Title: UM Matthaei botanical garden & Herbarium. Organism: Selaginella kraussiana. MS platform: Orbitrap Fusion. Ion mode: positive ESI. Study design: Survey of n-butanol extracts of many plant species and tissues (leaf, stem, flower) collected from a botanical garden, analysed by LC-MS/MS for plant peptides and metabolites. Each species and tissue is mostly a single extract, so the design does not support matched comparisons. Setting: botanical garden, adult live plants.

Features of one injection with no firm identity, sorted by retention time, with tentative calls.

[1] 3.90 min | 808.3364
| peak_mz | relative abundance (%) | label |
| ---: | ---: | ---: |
| 71.050 | 8.4 | C4H7O+ |
| 85.029 | 14.3 | C4H5O2+ |
| 121.065 | 6.5 | C8H9O+ |
| 129.055 | 7.2 | C6H9O3+ |
| 147.044 | 100.0 | C9H7O2+ |
| 165.054 | 4.8 | C9H9O3+ |
| 166.122 | 12.6 | C10H16NO+ |
| 291.086 | 5.7 | C15H15O6+ |
| 309.097 | 10.5 | C15H17O7+ |
| 354.191 | 15.8 | C18H28NO6+ |
| 662.282 | 6.0 | C33H44NO13+ |
| 808.337 | 4.7 | precursor |
Call: Likely formula C39H53NO17 ([M+H]+, ion C39H54NO17+). (p = 0.84)

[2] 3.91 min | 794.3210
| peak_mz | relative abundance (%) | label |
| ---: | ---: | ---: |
| 71.050 | 6.3 | C4H7O+ |
| 85.029 | 9.4 | C4H5O2+ |
| 121.065 | 9.8 | C8H9O+ |
| 129.055 | 6.3 | C6H9O3+ |
| 147.044 | 100.0 | C9H7O2+ |
| 152.107 | 13.8 | C9H14NO+ |
| 165.054 | 5.3 | C9H9O3+ |
| 291.085 | 5.2 | C15H15O6+ |
| 309.096 | 10.5 | C15H17O7+ |
| 340.175 | 15.0 | C17H26NO6+ |
| 648.264 | 4.3 | C32H42NO13+ |
Call: Likely formula C38H51NO17 ([M+H]+, ion C38H52NO17+). (p = 0.77)

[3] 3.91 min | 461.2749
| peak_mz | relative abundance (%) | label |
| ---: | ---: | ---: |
| 162.091 | 6.2 | C10H12NO+ |
| 191.118 | 100.0 | C11H15N2O+ |
| 192.102 | 13.5 | C11H14NO2+ |
| 248.139 | 6.3 | C13H18N3O2+ |
| 302.186 | 5.9 | C17H24N3O2+ |
| 304.202 | 24.5 | C17H26N3O2+ |
| 305.185 | 14.9 | C17H25N2O3+ |
| 320.197 | 6.8 | C17H26N3O3+ |
| 332.196 | 7.9 | C18H26N3O3+ |
| 333.180 | 7.3 | C18H25N2O4+ |
| 371.207 | 10.8 | C20H27N4O3+ loss of C4H10O2 |
| 389.218 | 37.7 | C20H29N4O4+ loss of C4H8O |
| 443.265 | 28.3 | C24H35N4O4+ loss of H2O |
| 461.275 | 74.3 | precursor |
Call: Tentatively CCC(C)C1NC(=O)C(N)Cc2cc(ccc2OC)C=CNC(=O)C(C(C)(O)CC)NC1=O or a related isomer (C24H36N4O5, [M+H]+). (p = 0.52).
Structure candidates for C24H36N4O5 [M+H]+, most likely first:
- CCC(C)C1NC(=O)C(N)Cc2cc(ccc2OC)C=CNC(=O)C(C(C)(O)CC)NC1=O, p=37%
- none of these, p=63%

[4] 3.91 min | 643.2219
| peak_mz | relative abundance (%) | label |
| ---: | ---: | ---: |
| 71.050 | 10.5 | C4H7O+ |
| 85.029 | 13.8 | C4H5O2+ |
| 129.055 | 5.9 | C6H9O3+ |
| 147.044 | 100.0 | C9H7O2+ |
Call: Best ion formula, uncertain: C27H40NaO16+. Another ion of the same compound would help confirm this. (p = 0.61)

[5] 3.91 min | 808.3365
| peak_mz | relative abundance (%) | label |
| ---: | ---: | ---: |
| 71.050 | 8.9 | C4H7O+ |
| 85.029 | 13.0 | C4H5O2+ |
| 121.065 | 6.1 | C8H9O+ |
| 129.055 | 6.8 | C6H9O3+ |
| 147.044 | 100.0 | C9H7O2+ |
| 165.054 | 5.4 | C9H9O3+ |
| 166.122 | 11.2 | C10H16NO+ |
| 291.086 | 4.8 | C15H15O6+ |
| 309.096 | 9.8 | C15H17O7+ |
| 354.191 | 16.0 | C18H28NO6+ |
| 662.282 | 4.7 | C33H44NO13+ |
| 808.338 | 4.9 | precursor |
Call: Likely formula C39H53NO17 ([M+H]+, ion C39H54NO17+). (p = 0.84)

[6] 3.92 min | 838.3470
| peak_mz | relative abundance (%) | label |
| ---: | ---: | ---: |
| 71.050 | 6.2 | C4H7O+ |
| 85.029 | 9.4 | C4H5O2+ |
| 121.065 | 5.0 | C8H9O+ |
| 129.055 | 4.7 | C6H9O3+ |
| 166.122 | 10.9 | C10H16NO+ |
| 177.054 | 100.0 | C10H9O3+ |
| 321.096 | 4.5 | C16H17O7+ |
| 339.107 | 7.4 | C16H19O8+ |
| 354.190 | 11.4 | C18H28NO6+ |
| 692.289 | 5.0 |  |
Call: Best ion formula, uncertain: C40H56NO18+. (p = 0.50)

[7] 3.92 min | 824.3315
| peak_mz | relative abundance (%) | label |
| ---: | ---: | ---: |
| 71.050 | 8.3 | C4H7O+ |
| 85.029 | 14.6 | C4H5O2+ |
| 121.065 | 7.1 | C8H9O+ |
| 129.055 | 8.1 | C6H9O3+ |
| 163.039 | 100.0 | C9H7O3+ |
| 166.122 | 14.8 | C10H16NO+ |
| 177.054 | 7.6 | C10H9O3+ |
| 307.081 | 5.9 | C15H15O7+ |
| 325.091 | 9.4 | C15H17O8+ |
| 354.190 | 19.0 | C18H28NO6+ |
| 678.276 | 5.3 | C33H44NO14+ |
| 824.335 | 7.5 | precursor |
Call: Likely formula C39H53NO18 ([M+H]+, ion C39H54NO18+). This scan alone may not settle the call. (p = 0.78)

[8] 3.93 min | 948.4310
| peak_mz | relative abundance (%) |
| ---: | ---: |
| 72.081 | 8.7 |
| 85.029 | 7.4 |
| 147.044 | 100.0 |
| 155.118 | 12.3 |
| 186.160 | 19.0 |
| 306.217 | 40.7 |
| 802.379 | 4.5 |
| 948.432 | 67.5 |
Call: By mass alone: 85.029 C4H5O2+, 72.081 C4H10N+. No confident formula. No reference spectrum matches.

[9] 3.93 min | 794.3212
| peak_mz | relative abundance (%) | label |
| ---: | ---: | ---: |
| 71.050 | 8.0 | C4H7O+ |
| 85.029 | 10.3 | C4H5O2+ |
| 121.065 | 9.0 | C8H9O+ |
| 129.055 | 4.6 | C6H9O3+ |
| 147.044 | 100.0 | C9H7O2+ |
| 152.107 | 13.7 | C9H14NO+ |
| 165.055 | 5.3 | C9H9O3+ |
| 309.095 | 8.2 |  |
| 340.175 | 15.1 | C17H26NO6+ |
Call: Likely formula C38H51NO17 ([M+H]+, ion C38H52NO17+). (p = 0.77)

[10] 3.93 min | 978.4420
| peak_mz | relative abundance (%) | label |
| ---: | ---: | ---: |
| 72.081 | 6.9 | C4H10N+ |
| 85.029 | 4.1 | C4H5O2+ |
| 145.028 | 4.9 | C9H5O2+ |
| 147.044 | 18.0 | C9H7O2+ |
| 155.118 | 12.3 | C8H15N2O+ |
| 177.054 | 100.0 | C10H9O3+ |
| 186.160 | 16.1 | C9H20N3O+ |
| 218.117 | 6.0 | C13H16NO2+ |
| 275.175 | 5.1 | C16H23N2O2+ |
| 306.217 | 42.2 | C17H28N3O2+ |
| 494.283 | 4.4 |  |
| 832.383 | 7.3 |  |
| 978.443 | 79.6 | precursor |
Call: Best ion formula, uncertain: C47H68N3O19+. (p = 0.53)

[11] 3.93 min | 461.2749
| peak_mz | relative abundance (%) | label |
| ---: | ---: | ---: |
| 162.091 | 6.8 | C10H12NO+ |
| 191.118 | 100.0 | C11H15N2O+ |
| 192.102 | 12.8 | C11H14NO2+ |
| 248.139 | 5.8 | C13H18N3O2+ |
| 304.201 | 26.3 | C17H26N3O2+ |
| 305.185 | 17.5 | C17H25N2O3+ |
| 320.196 | 6.2 | C17H26N3O3+ |
| 332.196 | 7.1 | C18H26N3O3+ |
| 333.181 | 8.0 | C18H25N2O4+ |
| 371.206 | 10.5 | C20H27N4O3+ loss of C4H10O2 |
| 389.217 | 34.4 | C20H29N4O4+ loss of C4H8O |
| 443.264 | 28.4 | C24H35N4O4+ loss of H2O |
| 444.248 | 5.3 | C24H34N3O5+ loss of NH3 |
| 461.275 | 71.6 | precursor |
Call: Tentatively CCC(C)C1NC(=O)C(N)Cc2cc(ccc2OC)C=CNC(=O)C(C(C)(O)CC)NC1=O or a related isomer (C24H36N4O5, [M+H]+). (p = 0.51).
Structure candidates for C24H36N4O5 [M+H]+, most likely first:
- CCC(C)C1NC(=O)C(N)Cc2cc(ccc2OC)C=CNC(=O)C(C(C)(O)CC)NC1=O, p=37%
- none of these, p=63%

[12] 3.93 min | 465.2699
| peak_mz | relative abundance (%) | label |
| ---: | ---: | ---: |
| 84.081 | 10.4 | C5H10N+ |
| 86.097 | 15.7 | C5H12N+ |
| 102.092 | 6.8 | C5H12NO+ |
| 129.102 | 14.0 | C6H13N2O+ |
| 147.113 | 16.4 | C6H15N2O2+ |
| 178.086 | 32.7 | C10H12NO2+ |
| 291.170 | 100.0 | C16H23N2O3+ |
| 319.165 | 21.4 | C17H23N2O4+ |
| 376.186 | 4.4 | C19H26N3O5+ loss of C4H11NO |
Call: Best ion formula, uncertain: C23H37N4O6+. (p = 0.71)

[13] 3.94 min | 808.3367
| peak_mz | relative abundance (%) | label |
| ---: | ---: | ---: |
| 71.050 | 8.6 | C4H7O+ |
| 85.029 | 13.4 | C4H5O2+ |
| 121.065 | 6.0 | C8H9O+ |
| 129.055 | 6.7 | C6H9O3+ |
| 147.044 | 100.0 | C9H7O2+ |
| 165.055 | 4.1 | C9H9O3+ |
| 166.122 | 12.3 | C10H16NO+ |
| 291.086 | 5.2 | C15H15O6+ |
| 309.096 | 10.7 | C15H17O7+ |
| 354.190 | 15.7 | C18H28NO6+ |
| 662.282 | 5.5 | C33H44NO13+ |
| 808.338 | 5.0 | precursor |
Call: Likely formula C39H53NO17 ([M+H]+, ion C39H54NO17+). (p = 0.84)

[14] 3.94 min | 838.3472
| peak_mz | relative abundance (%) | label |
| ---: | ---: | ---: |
| 71.050 | 6.4 | C4H7O+ |
| 85.029 | 11.0 | C4H5O2+ |
| 129.054 | 4.2 | C6H9O3+ |
| 166.122 | 10.2 | C10H16NO+ |
| 177.054 | 100.0 | C10H9O3+ |
| 339.107 | 8.0 | C16H19O8+ |
| 354.191 | 10.1 | C18H28NO6+ |
| 838.351 | 4.2 | precursor |
Call: Best ion formula, uncertain: C40H56NO18+. (p = 0.50)

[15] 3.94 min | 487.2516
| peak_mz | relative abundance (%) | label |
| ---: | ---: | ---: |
| 163.039 | 18.1 | C9H7O3+ |
| 266.134 | 2.0 | C9H20N3O6+ |
| 338.191 | 1.6 |  |
| 415.194 | 34.5 | C19H28N4NaO5+ loss of C4H8O |
| 487.252 | 100.0 | precursor |
Call: Best ion formula, uncertain: C23H36N4NaO6+. Another ion of the same compound would help confirm this. (p = 0.70)

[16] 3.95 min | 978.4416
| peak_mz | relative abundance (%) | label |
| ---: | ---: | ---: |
| 72.081 | 8.6 | C4H10N+ |
| 85.029 | 4.4 | C4H5O2+ |
| 145.028 | 6.0 | C9H5O2+ |
| 147.044 | 19.7 | C9H7O2+ |
| 155.118 | 11.9 | C8H15N2O+ |
| 177.054 | 100.0 | C10H9O3+ |
| 186.160 | 17.5 | C9H20N3O+ |
| 218.118 | 5.4 | C13H16NO2+ |
| 275.175 | 4.3 | C16H23N2O2+ |
| 306.217 | 46.9 | C17H28N3O2+ |
| 494.287 | 4.1 |  |
| 832.384 | 7.9 |  |
| 978.442 | 86.2 | precursor |
Call: Best ion formula, uncertain: C47H68N3O19+. (p = 0.53)

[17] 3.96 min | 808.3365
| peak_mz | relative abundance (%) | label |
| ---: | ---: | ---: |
| 71.050 | 7.6 | C4H7O+ |
| 85.029 | 12.6 | C4H5O2+ |
| 121.065 | 5.6 | C8H9O+ |
| 129.055 | 7.6 | C6H9O3+ |
| 147.044 | 100.0 | C9H7O2+ |
| 166.122 | 12.2 | C10H16NO+ |
| 291.086 | 4.8 | C15H15O6+ |
| 309.096 | 10.0 | C15H17O7+ |
| 354.191 | 16.2 | C18H28NO6+ |
| 662.282 | 5.0 | C33H44NO13+ |
| 808.336 | 4.2 | precursor |
Call: Likely formula C39H53NO17 ([M+H]+, ion C39H54NO17+). (p = 0.84)

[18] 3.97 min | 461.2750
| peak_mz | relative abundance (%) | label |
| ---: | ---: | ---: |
| 162.091 | 6.9 | C10H12NO+ |
| 191.118 | 100.0 | C11H15N2O+ |
| 192.101 | 11.2 | C11H14NO2+ |
| 302.186 | 8.5 | C17H24N3O2+ |
| 304.202 | 27.5 | C17H26N3O2+ |
| 305.186 | 16.9 | C17H25N2O3+ |
| 320.196 | 7.4 | C17H26N3O3+ |
| 332.196 | 8.2 | C18H26N3O3+ |
| 333.180 | 7.6 | C18H25N2O4+ |
| 371.207 | 10.3 | C20H27N4O3+ loss of C4H10O2 |
| 389.218 | 41.6 | C20H29N4O4+ loss of C4H8O |
| 443.265 | 30.2 | C24H35N4O4+ loss of H2O |
| 444.247 | 7.2 |  |
| 461.275 | 73.1 | precursor |
Call: Tentatively CCC(C)C1NC(=O)C(N)Cc2cc(ccc2OC)C=CNC(=O)C(C(C)(O)CC)NC1=O or a related isomer (C24H36N4O5, [M+H]+). (p = 0.51).
Structure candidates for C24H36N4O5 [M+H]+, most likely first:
- CCC(C)C1NC(=O)C(N)Cc2cc(ccc2OC)C=CNC(=O)C(C(C)(O)CC)NC1=O, p=37%
- none of these, p=63%

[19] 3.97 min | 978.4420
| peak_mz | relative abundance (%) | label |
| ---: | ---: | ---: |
| 71.050 | 5.9 | C4H7O+ |
| 72.081 | 5.4 | C4H10N+ |
| 85.029 | 7.9 | C4H5O2+ |
| 147.044 | 24.7 | C9H7O2+ |
| 155.118 | 11.9 | C8H15N2O+ |
| 156.921 | 5.3 |  |
| 177.055 | 100.0 | C10H9O3+ |
| 186.160 | 17.7 | C9H20N3O+ |
| 218.118 | 5.3 | C13H16NO2+ |
| 306.218 | 49.3 | C17H28N3O2+ |
| 676.016 | 5.3 |  |
| 747.437 | 7.7 |  |
| 832.379 | 7.7 |  |
| 978.443 | 98.1 | precursor |
Call: Best ion formula, uncertain: C47H68N3O19+. (p = 0.53)

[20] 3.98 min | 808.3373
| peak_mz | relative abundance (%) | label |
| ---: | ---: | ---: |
| 71.050 | 8.6 | C4H7O+ |
| 85.029 | 12.8 | C4H5O2+ |
| 121.065 | 6.9 | C8H9O+ |
| 129.055 | 7.9 | C6H9O3+ |
| 147.044 | 100.0 | C9H7O2+ |
| 165.054 | 4.1 | C9H9O3+ |
| 166.123 | 13.2 | C10H16NO+ |
| 291.085 | 4.9 | C15H15O6+ |
| 309.096 | 8.6 | C15H17O7+ |
| 354.191 | 16.8 | C18H28NO6+ |
| 662.282 | 4.6 | C33H44NO13+ |
| 808.337 | 6.6 | precursor |
Call: Likely formula C39H53NO17 ([M+H]+, ion C39H54NO17+). (p = 0.84)

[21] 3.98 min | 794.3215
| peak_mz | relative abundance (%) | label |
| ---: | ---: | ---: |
| 71.050 | 4.8 | C4H7O+ |
| 85.029 | 17.1 | C4H5O2+ |
| 121.065 | 12.0 | C8H9O+ |
| 129.055 | 7.4 | C6H9O3+ |
| 147.044 | 100.0 | C9H7O2+ |
| 152.107 | 12.0 | C9H14NO+ |
| 309.095 | 6.8 |  |
| 340.173 | 19.2 |  |
| 636.442 | 4.0 |  |
| 648.272 | 4.3 |  |
| 747.635 | 4.2 |  |
Call: Likely formula C38H51NO17 ([M+H]+, ion C38H52NO17+). (p = 0.77)

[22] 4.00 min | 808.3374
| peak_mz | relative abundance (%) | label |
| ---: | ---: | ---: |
| 71.050 | 6.2 | C4H7O+ |
| 85.029 | 14.6 | C4H5O2+ |
| 121.065 | 9.1 | C8H9O+ |
| 129.055 | 8.3 | C6H9O3+ |
| 147.044 | 100.0 | C9H7O2+ |
| 166.123 | 14.7 | C10H16NO+ |
| 309.096 | 5.5 | C15H17O7+ |
| 354.191 | 14.6 | C18H28NO6+ |
| 808.339 | 11.3 | precursor |
Call: Likely formula C39H53NO17 ([M+H]+, ion C39H54NO17+). (p = 0.84)

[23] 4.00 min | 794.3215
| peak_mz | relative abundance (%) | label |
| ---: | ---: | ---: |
| 71.050 | 7.4 | C4H7O+ |
| 85.029 | 10.3 | C4H5O2+ |
| 121.065 | 9.3 | C8H9O+ |
| 129.055 | 6.0 | C6H9O3+ |
| 147.044 | 100.0 | C9H7O2+ |
| 152.107 | 12.8 | C9H14NO+ |
| 165.054 | 5.6 | C9H9O3+ |
| 291.086 | 5.7 | C15H15O6+ |
| 309.096 | 10.1 | C15H17O7+ |
| 340.175 | 13.9 | C17H26NO6+ |
Call: Likely formula C38H51NO17 ([M+H]+, ion C38H52NO17+). Likely class: Organooxygen compounds. (p = 0.77)

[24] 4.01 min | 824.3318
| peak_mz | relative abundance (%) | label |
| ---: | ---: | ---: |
| 71.050 | 4.2 | C4H7O+ |
| 85.029 | 8.5 | C4H5O2+ |
| 121.065 | 7.2 | C8H9O+ |
| 129.055 | 4.1 | C6H9O3+ |
| 152.107 | 12.1 | C9H14NO+ |
| 177.054 | 100.0 | C10H9O3+ |
| 321.096 | 5.7 | C16H17O7+ |
| 339.107 | 7.6 | C16H19O8+ |
| 340.174 | 12.1 | C17H26NO6+ |
| 678.273 | 4.3 |  |
Call: Likely formula C39H53NO18 ([M+H]+, ion C39H54NO18+). (p = 0.87)

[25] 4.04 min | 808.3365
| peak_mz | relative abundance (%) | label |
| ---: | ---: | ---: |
| 71.050 | 11.3 | C4H7O+ |
| 85.029 | 14.3 | C4H5O2+ |
| 121.065 | 9.2 | C8H9O+ |
| 129.055 | 7.9 | C6H9O3+ |
| 147.044 | 100.0 | C9H7O2+ |
| 166.122 | 18.3 | C10H16NO+ |
| 354.191 | 18.1 | C18H28NO6+ |
| 662.277 | 5.9 |  |
| 808.333 | 9.9 | precursor |
Call: Likely formula C39H53NO17 ([M+H]+, ion C39H54NO17+). (p = 0.84)

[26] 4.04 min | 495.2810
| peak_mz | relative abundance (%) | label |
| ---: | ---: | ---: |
| 208.096 | 92.6 | C11H14NO3+ |
| 321.180 | 100.0 | C17H25N2O4+ |
| 349.175 | 31.1 | C18H25N2O5+ |
| 406.196 | 6.9 | C20H28N3O6+ loss of C4H11NO |
Call: Likely formula C24H38N4O7 ([M+H]+, ion C24H39N4O7+). Likely class: Polypeptides. (p = 0.75)

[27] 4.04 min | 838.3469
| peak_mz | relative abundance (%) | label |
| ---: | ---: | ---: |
| 71.050 | 5.9 | C4H7O+ |
| 85.029 | 9.8 | C4H5O2+ |
| 121.065 | 4.5 | C8H9O+ |
| 129.055 | 4.9 | C6H9O3+ |
| 166.122 | 10.4 | C10H16NO+ |
| 177.054 | 100.0 | C10H9O3+ |
| 321.096 | 4.4 | C16H17O7+ |
| 339.107 | 7.8 | C16H19O8+ |
| 354.191 | 10.6 | C18H28NO6+ |
Call: Best ion formula, uncertain: C40H56NO18+. (p = 0.50)

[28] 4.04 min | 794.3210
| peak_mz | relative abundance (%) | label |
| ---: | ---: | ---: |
| 71.050 | 5.7 | C4H7O+ |
| 85.029 | 8.8 | C4H5O2+ |
| 121.065 | 8.3 | C8H9O+ |
| 129.055 | 6.2 | C6H9O3+ |
| 147.044 | 100.0 | C9H7O2+ |
| 152.107 | 16.3 | C9H14NO+ |
| 165.054 | 6.0 | C9H9O3+ |
| 291.086 | 5.1 | C15H15O6+ |
| 309.096 | 9.6 | C15H17O7+ |
| 340.175 | 15.6 | C17H26NO6+ |
| 648.264 | 5.9 | C32H42NO13+ |
Call: Likely formula C38H51NO17 ([M+H]+, ion C38H52NO17+). Likely class: Organooxygen compounds. (p = 0.77)

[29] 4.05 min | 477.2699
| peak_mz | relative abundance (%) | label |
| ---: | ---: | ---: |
| 86.097 | 12.6 | C5H12N+ |
| 191.118 | 100.0 | C11H15N2O+ |
| 207.113 | 34.4 | C11H15N2O2+ |
| 300.170 | 26.9 | C17H22N3O2+ |
| 301.153 | 13.0 | C14H23NO6+• |
| 304.201 | 52.9 | C17H26N3O2+ |
| 318.181 | 28.9 | C17H24N3O3+ |
| 320.196 | 16.4 | C17H26N3O3+ |
| 332.196 | 12.4 | C18H26N3O3+ |
| 336.191 | 10.2 | C17H26N3O4+ |
| 405.213 | 19.2 | C20H29N4O5+ loss of C4H8O |
| 441.248 | 10.7 | C24H33N4O4+ loss of 2 H2O |
| 459.259 | 28.5 | C24H35N4O5+ loss of H2O |
| 477.271 | 67.5 | precursor |
Call: Likely formula C24H36N4O6 ([M+H]+, ion C24H37N4O6+). Likely class: Polypeptides. (p = 0.85)
